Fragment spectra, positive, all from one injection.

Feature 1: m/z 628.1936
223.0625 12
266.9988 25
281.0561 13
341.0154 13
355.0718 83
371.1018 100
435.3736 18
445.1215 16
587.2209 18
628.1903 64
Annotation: Likely siloxane background ion. It comes off at 214 s.

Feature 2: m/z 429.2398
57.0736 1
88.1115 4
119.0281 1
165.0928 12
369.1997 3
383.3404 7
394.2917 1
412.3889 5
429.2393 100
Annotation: Tentative composition C24H38KO4+. This ion alone may not settle the call. It comes off at 216 s.

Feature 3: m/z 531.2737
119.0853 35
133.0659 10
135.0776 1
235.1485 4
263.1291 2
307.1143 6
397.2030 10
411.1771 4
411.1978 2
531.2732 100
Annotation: Tentative composition C33H39O6+. This ion alone may not settle the call. It comes off at 216 s.
Peaks:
  531.2732 C33H39O6+ precursor
  411.1978 C28H27O3+
  397.2030 C24H29O5+
  263.1291 C15H19O4+
  235.1485 C18H19+
  133.0659 C9H9O+
  119.0853 C9H11+

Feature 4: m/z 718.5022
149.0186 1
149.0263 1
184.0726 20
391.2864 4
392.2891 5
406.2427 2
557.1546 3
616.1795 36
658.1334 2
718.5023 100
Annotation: Tentative composition C38H73NO9P+. This scan alone may not settle the call. It comes off at 217 s.

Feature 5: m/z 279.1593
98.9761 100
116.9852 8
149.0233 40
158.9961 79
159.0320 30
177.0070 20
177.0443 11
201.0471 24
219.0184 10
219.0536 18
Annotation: Likely calcium adduct ion: CaC10H27N2O4+. It comes off at 218 s.

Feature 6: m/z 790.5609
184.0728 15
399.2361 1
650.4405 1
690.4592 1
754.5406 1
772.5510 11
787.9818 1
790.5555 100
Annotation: Tentative composition C42H81NO10P+. It comes off at 220 s.
Peaks:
  790.5555 C42H81NO10P+ precursor
  772.5510 C42H79NO9P+ (loss of H2O)
  754.5406 C42H77NO8P+ (loss of 2 H2O)
  650.4405 C33H65NO9P+
  184.0728 C5H15NO4P+

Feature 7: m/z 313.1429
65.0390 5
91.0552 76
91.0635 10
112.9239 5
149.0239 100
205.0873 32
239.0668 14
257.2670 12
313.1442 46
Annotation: [M+H]+ of C19H20O4; probably Benzyl butyl phthalate, CCCCOC(=O)c1ccccc1C(=O)OCc1ccccc1 or a near isomer. Class: Benzene and substituted derivatives. It comes off at 220 s.
Structure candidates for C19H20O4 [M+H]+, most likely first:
  Benzyl butyl phthalate, CCCCOC(=O)c1ccccc1C(=O)OCc1ccccc1 (0.45)
  something else (0.55)
Peaks:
  313.1442 C19H21O4+ precursor
  205.0873 C12H13O3+
  149.0239 C8H5O3+
  91.0552 C7H7+
  65.0390 C5H5+

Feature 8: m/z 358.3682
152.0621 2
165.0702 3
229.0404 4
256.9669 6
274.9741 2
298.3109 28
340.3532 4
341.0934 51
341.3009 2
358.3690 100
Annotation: Tentative composition C22H48NO2+. It comes off at 224 s.

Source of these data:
Method: reversed phase LC-QTOF
Run type: pooled QC
Project: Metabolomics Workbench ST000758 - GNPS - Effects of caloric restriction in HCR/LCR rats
